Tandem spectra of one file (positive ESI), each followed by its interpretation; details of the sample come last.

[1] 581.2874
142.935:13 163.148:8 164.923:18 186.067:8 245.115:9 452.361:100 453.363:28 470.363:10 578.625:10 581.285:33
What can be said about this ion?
Low-mass fragments fit 163.148 C12H19+. RT = 13.6 min

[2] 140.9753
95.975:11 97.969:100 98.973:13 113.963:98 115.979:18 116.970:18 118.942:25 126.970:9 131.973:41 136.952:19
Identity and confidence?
Reads as inorganic or metal-containing ion. Estimated probability 0.80. RT = 15.0 min

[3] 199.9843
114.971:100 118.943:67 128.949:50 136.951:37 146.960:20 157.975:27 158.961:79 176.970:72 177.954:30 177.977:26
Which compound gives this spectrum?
Neutral losses: C2H2O to 157.975. RT = 15.0 min

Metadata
Source: Mus musculus
Instrument: maXis
Treatment: normal chow diet
Time: 6 months
Strain: C57Bl/6
Material: feces
Method: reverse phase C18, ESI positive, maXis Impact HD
Extract: ethanol-water (9:1)
Antibiotics: none
Project: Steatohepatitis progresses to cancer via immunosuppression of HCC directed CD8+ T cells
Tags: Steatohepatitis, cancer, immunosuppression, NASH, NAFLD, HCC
